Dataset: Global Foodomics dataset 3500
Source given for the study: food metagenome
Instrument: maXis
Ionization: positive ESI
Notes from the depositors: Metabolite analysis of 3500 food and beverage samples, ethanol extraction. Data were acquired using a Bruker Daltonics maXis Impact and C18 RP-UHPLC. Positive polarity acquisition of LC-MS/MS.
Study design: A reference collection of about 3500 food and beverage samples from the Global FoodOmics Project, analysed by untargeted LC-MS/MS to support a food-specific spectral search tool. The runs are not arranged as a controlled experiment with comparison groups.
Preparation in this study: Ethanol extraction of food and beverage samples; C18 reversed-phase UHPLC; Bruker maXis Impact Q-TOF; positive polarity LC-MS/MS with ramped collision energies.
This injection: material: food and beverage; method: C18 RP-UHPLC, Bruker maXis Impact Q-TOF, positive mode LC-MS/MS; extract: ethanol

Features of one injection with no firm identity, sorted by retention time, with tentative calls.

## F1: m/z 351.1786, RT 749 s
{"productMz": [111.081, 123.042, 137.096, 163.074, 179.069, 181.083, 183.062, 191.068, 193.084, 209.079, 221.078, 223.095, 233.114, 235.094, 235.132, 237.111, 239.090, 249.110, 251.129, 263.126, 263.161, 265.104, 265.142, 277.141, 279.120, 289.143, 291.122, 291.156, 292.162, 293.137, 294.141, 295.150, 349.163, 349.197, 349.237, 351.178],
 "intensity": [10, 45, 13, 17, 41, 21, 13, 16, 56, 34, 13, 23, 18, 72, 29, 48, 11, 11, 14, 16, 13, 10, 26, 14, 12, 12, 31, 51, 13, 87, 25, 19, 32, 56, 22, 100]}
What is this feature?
Ion C17H28NaO6+, likely [M+Na]+ of C17H28O6; structure open. Estimated probability 0.81.
Assigned peaks: 351.178 C17H28NaO6+ precursor; 293.137 C14H22NaO5+; 291.122 C14H20NaO5+; 289.143 C15H22NaO4+; 265.142 C13H22NaO4+; 263.126 C13H20NaO4+; 251.129 C14H19O4+; 249.110 C12H18NaO4+; 239.090 C10H16NaO5+; 237.111 C11H18NaO4+; 235.132 C12H20NaO3+; 223.095 C10H16NaO4+; 209.079 C9H14NaO4+; 193.084 C9H14NaO3+; 191.068 C9H12NaO3+; 179.069 C8H12NaO3+; 163.074 C8H12NaO2+; 137.096 C9H13O+; 111.081 C7H11O+

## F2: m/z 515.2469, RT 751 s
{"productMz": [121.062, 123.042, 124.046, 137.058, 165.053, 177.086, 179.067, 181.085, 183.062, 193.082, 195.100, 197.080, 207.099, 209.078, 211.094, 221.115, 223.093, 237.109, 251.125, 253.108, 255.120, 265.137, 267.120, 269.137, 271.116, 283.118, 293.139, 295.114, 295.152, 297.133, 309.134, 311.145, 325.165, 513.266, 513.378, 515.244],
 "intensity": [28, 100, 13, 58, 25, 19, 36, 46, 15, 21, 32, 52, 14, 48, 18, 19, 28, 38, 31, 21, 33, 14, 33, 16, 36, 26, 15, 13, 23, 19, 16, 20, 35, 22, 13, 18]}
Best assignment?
Ion formula probably C21H35N6O9+. This spectrum alone may not be enough to confirm it. Estimated probability 0.78.
Assigned peaks: 515.244 C21H35N6O9+ precursor; 325.165 C15H23N3O5+•; 297.133 C11H17N6O4+; 295.114 C10H19N2O8+; 293.139 C14H19N3O4+•; 283.118 C12H17N3O5+•; 271.116 C9H15N6O4+; 269.137 C10H17N6O3+; 267.120 C9H19N2O7+; 253.108 C13H17O5+; 251.125 C9H19N2O6+; 237.109 C8H17N2O6+; 223.093 C7H15N2O6+; 221.115 C9H13N6O+; 209.078 C6H13N2O6+; 207.099 C7H15N2O5+; 197.080 C6H9N6O2+; 195.100 C7H11N6O+; 193.082 C6H13N2O5+; 183.062 C4H11N2O6+; 181.085 C6H9N6O+; 179.067 C5H11N2O5+

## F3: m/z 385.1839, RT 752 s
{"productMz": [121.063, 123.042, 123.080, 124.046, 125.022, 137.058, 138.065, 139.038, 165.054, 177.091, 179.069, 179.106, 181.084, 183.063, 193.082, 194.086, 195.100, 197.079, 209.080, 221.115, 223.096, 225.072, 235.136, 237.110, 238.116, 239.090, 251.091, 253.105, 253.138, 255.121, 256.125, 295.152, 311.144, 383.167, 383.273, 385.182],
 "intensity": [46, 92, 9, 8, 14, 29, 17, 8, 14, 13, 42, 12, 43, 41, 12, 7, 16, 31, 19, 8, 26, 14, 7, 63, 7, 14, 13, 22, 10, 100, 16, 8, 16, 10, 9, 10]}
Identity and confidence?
Ion formula probably C17H30NaO8+. Estimated probability 0.60.
Assigned peaks: 385.182 C17H30NaO8+ precursor; 255.121 C11H20NaO5+; 239.090 C10H16NaO5+; 237.110 C11H18NaO4+; 223.096 C10H16NaO4+; 221.115 C11H18NaO3+; 209.080 C9H14NaO4+; 197.079 C8H14NaO4+; 195.100 C9H16NaO3+; 183.063 C7H12NaO4+; 181.084 C8H14NaO3+; 179.106 C9H16NaO2+; 179.069 C8H12NaO3+; 165.054 C7H10NaO3+; 139.038 C5H8NaO3+; 137.058 C6H10NaO2+; 125.022 C4H6NaO3+; 123.080 C6H12NaO+; 121.063 C6H10NaO+

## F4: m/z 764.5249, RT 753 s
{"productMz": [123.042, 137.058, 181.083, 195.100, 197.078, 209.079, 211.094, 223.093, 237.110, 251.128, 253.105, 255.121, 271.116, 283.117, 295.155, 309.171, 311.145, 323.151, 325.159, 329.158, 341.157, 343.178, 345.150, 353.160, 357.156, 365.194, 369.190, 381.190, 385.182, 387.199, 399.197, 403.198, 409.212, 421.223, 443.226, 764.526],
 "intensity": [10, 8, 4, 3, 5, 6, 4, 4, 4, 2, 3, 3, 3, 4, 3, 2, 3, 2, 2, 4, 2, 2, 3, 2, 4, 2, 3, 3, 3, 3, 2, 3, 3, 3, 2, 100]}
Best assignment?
Ion formula C43H75NO8P+; adduct and structure open. A better scan would help confirm this.

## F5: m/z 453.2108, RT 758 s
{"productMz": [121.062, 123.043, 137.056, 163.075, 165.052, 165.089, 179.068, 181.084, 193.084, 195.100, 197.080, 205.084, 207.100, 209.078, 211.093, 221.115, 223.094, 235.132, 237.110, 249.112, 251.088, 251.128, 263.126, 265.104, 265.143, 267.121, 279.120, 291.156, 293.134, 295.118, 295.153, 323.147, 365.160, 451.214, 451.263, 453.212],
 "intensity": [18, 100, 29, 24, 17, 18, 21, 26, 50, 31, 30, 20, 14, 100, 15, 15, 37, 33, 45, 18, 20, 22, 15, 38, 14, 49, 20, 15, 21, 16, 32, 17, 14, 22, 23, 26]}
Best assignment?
Ion C21H34NaO9+, likely [M+Na]+ of C21H34O9; structure open. Estimated probability 0.75.
Assigned peaks: 453.212 C21H34NaO9+ precursor; 365.160 C17H26NaO7+; 323.147 C15H24NaO6+; 295.153 C14H24NaO5+; 295.118 C15H19O6+; 267.121 C12H20NaO5+; 265.143 C13H22NaO4+; 263.126 C13H20NaO4+; 237.110 C11H18NaO4+; 235.132 C12H20NaO3+; 223.094 C10H16NaO4+; 221.115 C11H18NaO3+; 207.100 C10H16NaO3+; 205.084 C10H14NaO3+; 197.080 C8H14NaO4+; 195.100 C9H16NaO3+; 193.084 C9H14NaO3+; 181.084 C8H14NaO3+; 179.068 C8H12NaO3+; 165.089 C8H14NaO2+; 163.075 C8H12NaO2+; 121.062 C6H10NaO+

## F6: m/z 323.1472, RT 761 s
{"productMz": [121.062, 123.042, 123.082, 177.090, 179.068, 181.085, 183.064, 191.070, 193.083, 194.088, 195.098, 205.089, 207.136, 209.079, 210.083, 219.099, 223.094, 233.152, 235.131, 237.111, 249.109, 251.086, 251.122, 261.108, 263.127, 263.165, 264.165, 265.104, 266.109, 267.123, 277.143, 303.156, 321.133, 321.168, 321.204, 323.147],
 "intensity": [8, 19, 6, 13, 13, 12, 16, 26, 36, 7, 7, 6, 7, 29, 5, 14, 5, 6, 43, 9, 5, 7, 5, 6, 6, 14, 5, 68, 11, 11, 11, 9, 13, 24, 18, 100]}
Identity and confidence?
Ion C15H24NaO6+, likely [M+Na]+ of C15H24O6; structure open.

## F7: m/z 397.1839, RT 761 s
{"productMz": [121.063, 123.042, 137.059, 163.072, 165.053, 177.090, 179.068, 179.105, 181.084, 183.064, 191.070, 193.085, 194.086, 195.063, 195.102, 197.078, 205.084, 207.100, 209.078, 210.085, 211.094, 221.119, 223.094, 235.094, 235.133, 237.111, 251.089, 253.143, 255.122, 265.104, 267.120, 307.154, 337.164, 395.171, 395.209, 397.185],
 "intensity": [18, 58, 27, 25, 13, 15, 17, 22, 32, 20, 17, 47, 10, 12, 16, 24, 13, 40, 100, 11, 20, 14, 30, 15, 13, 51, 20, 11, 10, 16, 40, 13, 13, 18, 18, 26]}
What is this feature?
Ion C18H30NaO8+, likely [M+Na]+ of C18H30O8; structure open. Estimated probability 0.86.
Assigned peaks: 397.185 C18H30NaO8+ precursor; 337.164 C16H26NaO6+; 307.154 C15H24NaO5+; 255.122 C11H20NaO5+; 253.143 C12H22NaO4+; 251.089 C11H16NaO5+; 237.111 C11H18NaO4+; 235.133 C12H20NaO3+; 235.094 C11H16NaO4+; 221.119 C13H17O3+; 207.100 C10H16NaO3+; 205.084 C10H14NaO3+; 195.102 C11H15O3+; 195.063 C8H12NaO4+; 193.085 C9H14NaO3+; 191.070 C9H12NaO3+; 183.064 C7H12NaO4+; 181.084 C8H14NaO3+; 179.105 C9H16NaO2+; 177.090 C9H14NaO2+; 165.053 C7H10NaO3+; 137.059 C6H10NaO2+; 121.063 C6H10NaO+

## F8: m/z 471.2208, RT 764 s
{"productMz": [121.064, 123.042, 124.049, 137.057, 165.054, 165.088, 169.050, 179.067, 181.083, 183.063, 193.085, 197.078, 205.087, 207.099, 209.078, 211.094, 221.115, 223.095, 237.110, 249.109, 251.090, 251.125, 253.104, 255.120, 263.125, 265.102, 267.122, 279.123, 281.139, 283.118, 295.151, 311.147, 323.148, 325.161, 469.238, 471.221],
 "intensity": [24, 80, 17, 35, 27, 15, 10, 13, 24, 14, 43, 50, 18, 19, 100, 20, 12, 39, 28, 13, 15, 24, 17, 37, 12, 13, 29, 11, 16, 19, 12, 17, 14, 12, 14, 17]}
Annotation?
Ion formula probably C21H36NaO10+. This ion alone may not settle the call. Estimated probability 0.54.
Assigned peaks: 471.221 C21H36NaO10+ precursor; 323.148 C15H24NaO6+; 311.147 C14H24NaO6+; 283.118 C12H20NaO6+; 279.123 C13H20NaO5+; 267.122 C12H20NaO5+; 251.090 C11H16NaO5+; 237.110 C11H18NaO4+; 223.095 C10H16NaO4+; 221.115 C11H18NaO3+; 211.094 C9H16NaO4+; 207.099 C10H16NaO3+; 205.087 C12H13O3+; 193.085 C9H14NaO3+; 183.063 C7H12NaO4+; 169.050 C8H9O4+; 165.054 C7H10NaO3+; 137.057 C6H10NaO2+; 121.064 C6H10NaO+

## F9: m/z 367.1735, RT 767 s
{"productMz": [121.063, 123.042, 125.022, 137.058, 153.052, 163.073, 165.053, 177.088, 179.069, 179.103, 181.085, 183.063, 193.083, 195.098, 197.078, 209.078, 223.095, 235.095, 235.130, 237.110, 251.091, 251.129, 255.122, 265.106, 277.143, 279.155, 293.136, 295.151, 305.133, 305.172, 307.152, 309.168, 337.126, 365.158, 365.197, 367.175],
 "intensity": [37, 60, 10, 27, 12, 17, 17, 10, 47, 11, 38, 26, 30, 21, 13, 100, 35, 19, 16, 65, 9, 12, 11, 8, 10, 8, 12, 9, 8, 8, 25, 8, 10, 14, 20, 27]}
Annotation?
Ion formula probably C17H28NaO7+. This spectrum alone may not be enough to confirm it. Estimated probability 0.70.
Assigned peaks: 367.175 C17H28NaO7+ precursor; 309.168 C15H26NaO5+; 277.143 C14H22NaO4+; 265.106 C12H18NaO5+; 255.122 C11H20NaO5+; 251.129 C14H19O4+; 235.095 C11H16NaO4+; 223.095 C10H16NaO4+; 183.063 C7H12NaO4+; 181.085 C8H14NaO3+; 179.069 C8H12NaO3+; 165.053 C7H10NaO3+; 163.073 C8H12NaO2+; 153.052 C6H10NaO3+; 137.058 C6H10NaO2+; 125.022 C4H6NaO3+; 121.063 C6H10NaO+

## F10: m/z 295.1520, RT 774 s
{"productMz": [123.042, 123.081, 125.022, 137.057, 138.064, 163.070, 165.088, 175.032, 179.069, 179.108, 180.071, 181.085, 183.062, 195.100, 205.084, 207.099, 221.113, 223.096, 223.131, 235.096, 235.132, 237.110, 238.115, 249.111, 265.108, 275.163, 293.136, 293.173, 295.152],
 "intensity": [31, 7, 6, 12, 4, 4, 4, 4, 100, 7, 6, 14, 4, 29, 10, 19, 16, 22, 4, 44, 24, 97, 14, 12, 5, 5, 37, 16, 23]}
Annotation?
Ion formula probably C14H24NaO5+. Estimated probability 0.80.
Possible structures for C14H24O5 [M+Na]+ (probability): 1,2-bis[(4S)-2,2-dimethyl-1,3-dioxolan-4-yl]but-3-en-2-ol, C=CC(O)(CC1COC(C)(C)O1)C1COC(C)(C)O1 (16%); not listed (84%)
Assigned peaks: 295.152 C14H24NaO5+ precursor; 249.111 C12H18NaO4+; 237.110 C11H18NaO4+; 235.132 C12H20NaO3+; 235.096 C11H16NaO4+; 223.131 C11H20NaO3+; 223.096 C10H16NaO4+; 207.099 C10H16NaO3+; 205.084 C10H14NaO3+; 195.100 C9H16NaO3+; 181.085 C8H14NaO3+; 179.108 C11H15O2+; 179.069 C8H12NaO3+; 137.057 C6H10NaO2+; 125.022 C4H6NaO3+; 123.081 C8H11O+

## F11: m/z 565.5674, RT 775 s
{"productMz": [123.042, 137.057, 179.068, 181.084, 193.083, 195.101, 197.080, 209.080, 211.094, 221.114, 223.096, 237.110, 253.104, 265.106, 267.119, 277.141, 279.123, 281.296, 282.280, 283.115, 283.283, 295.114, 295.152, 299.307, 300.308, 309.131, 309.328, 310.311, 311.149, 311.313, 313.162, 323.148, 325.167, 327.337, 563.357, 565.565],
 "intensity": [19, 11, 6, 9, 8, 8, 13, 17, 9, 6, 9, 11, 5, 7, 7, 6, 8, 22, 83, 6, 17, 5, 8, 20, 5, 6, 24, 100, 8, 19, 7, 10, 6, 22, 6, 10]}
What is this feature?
Likely N-[2-(hexadecanoylamino)ethyl]octadecanamide, CCCCCCCCCCCCCCCCCC(=O)NCCNC(=O)CCCCCCCCCCCCCCC or a close isomer (C36H72N2O2, [M+H]+). Class: Fatty Acyls. A better scan would help confirm this. Estimated probability 0.73.
Possible structures for C36H72N2O2 [M+H]+ (probability): N-[2-(hexadecanoylamino)ethyl]octadecanamide, CCCCCCCCCCCCCCCCCC(=O)NCCNC(=O)CCCCCCCCCCCCCCC (73%); not listed (27%)
Assigned peaks: 565.565 C36H73N2O2+ precursor; 310.311 C20H40NO+; 309.328 C20H41N2+; 299.307 C18H39N2O+; 282.280 C18H36NO+; 281.296 C18H37N2+

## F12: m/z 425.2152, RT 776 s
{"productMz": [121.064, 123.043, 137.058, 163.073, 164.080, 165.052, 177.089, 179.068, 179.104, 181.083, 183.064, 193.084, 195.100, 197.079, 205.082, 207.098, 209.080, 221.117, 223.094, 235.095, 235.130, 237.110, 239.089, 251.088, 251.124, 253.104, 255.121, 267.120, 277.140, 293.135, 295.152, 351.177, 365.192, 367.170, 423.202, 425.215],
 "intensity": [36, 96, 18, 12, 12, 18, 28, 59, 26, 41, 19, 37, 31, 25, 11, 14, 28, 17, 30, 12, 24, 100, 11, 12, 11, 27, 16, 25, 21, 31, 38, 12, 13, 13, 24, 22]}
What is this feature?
Ion C20H34NaO8+, likely [M+Na]+ of C20H34O8; structure open. Estimated probability 0.90.
Assigned peaks: 425.215 C20H34NaO8+ precursor; 255.121 C11H20NaO5+; 235.095 C11H16NaO4+; 223.094 C10H16NaO4+; 221.117 C11H18NaO3+; 209.080 C9H14NaO4+; 197.079 C8H14NaO4+; 195.100 C9H16NaO3+; 193.084 C9H14NaO3+; 183.064 C7H12NaO4+; 179.104 C9H16NaO2+; 179.068 C8H12NaO3+; 177.089 C9H14NaO2+; 165.052 C7H10NaO3+; 137.058 C6H10NaO2+; 121.064 C6H10NaO+

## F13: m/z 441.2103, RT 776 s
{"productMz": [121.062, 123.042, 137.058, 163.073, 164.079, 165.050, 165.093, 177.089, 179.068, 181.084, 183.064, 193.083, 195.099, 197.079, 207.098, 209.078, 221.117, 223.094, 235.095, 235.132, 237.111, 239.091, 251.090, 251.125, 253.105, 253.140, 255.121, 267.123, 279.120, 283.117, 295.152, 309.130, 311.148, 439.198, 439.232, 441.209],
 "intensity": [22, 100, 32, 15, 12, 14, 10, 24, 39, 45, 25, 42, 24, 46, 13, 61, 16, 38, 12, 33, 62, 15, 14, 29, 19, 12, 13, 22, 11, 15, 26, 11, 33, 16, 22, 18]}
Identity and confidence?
Ion C20H34NaO9+, likely [M+Na]+ of C20H34O9; structure open. A better scan would help confirm this. Estimated probability 0.81.
Assigned peaks: 441.209 C20H34NaO9+ precursor; 311.148 C14H24NaO6+; 283.117 C12H20NaO6+; 267.123 C14H19O5+; 255.121 C11H20NaO5+; 251.090 C11H16NaO5+; 237.111 C11H18NaO4+; 235.132 C12H20NaO3+; 235.095 C11H16NaO4+; 221.117 C11H18NaO3+; 197.079 C8H14NaO4+; 195.099 C9H16NaO3+; 183.064 C7H12NaO4+; 181.084 C8H14NaO3+; 179.068 C8H12NaO3+; 177.089 C9H14NaO2+; 163.073 C8H12NaO2+; 137.058 C6H10NaO2+

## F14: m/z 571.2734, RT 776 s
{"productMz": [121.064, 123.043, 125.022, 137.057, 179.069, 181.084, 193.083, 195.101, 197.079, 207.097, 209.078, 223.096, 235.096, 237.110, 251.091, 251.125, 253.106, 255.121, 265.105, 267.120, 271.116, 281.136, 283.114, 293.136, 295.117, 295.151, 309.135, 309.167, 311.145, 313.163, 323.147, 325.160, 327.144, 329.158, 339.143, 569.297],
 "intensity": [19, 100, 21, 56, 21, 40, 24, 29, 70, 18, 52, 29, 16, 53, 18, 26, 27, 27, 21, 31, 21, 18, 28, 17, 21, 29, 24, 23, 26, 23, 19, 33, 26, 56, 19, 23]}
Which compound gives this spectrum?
Formula: undetermined. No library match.

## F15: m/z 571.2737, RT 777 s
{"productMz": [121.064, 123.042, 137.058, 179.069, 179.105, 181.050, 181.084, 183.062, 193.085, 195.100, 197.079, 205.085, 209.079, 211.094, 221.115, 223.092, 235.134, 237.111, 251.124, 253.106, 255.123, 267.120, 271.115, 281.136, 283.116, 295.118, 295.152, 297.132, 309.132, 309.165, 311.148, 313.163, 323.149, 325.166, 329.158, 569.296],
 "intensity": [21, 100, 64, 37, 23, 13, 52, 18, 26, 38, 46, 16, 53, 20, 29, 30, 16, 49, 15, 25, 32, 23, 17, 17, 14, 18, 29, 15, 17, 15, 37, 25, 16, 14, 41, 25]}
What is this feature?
Formula: undetermined. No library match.

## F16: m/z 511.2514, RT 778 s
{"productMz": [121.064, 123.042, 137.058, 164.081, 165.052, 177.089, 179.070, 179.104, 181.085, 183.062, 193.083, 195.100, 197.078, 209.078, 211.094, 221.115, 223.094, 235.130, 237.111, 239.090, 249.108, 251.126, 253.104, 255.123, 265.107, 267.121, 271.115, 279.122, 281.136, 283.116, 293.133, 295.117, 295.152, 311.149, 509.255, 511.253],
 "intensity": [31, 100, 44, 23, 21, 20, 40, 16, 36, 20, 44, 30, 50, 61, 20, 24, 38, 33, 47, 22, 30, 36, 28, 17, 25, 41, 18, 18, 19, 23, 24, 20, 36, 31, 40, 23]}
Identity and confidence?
Ion formula probably C22H35N6O8+. This spectrum alone may not be enough to confirm it. Estimated probability 0.77.
Possible structures for C22H34N6O8 [M+H]+ (probability): CC(NC(=O)C1CCCN1C(=O)CNC(=O)C1CC(O)CN1C(=O)C1CCCN1C(=O)CN)C(=O)O (52%); not listed (48%)
Assigned peaks: 511.253 C22H35N6O8+ precursor; 311.149 C12H19N6O4+; 283.116 C10H15N6O4+; 281.136 C10H21N2O7+; 279.122 C11H15N6O3+; 267.121 C10H15N6O3+; 255.123 C11H17N3O4+•; 253.104 C8H17N2O7+; 251.126 C10H15N6O2+; 239.090 C8H11N6O3+; 237.111 C9H13N6O2+; 235.130 C9H19N2O5+; 197.078 C5H13N2O6+; 195.100 C7H11N6O+; 183.062 C4H11N2O6+; 181.085 C6H9N6O+; 179.070 C8H9N3O2+•; 177.089 C7H9N6+; 121.064 C6H7N3+•
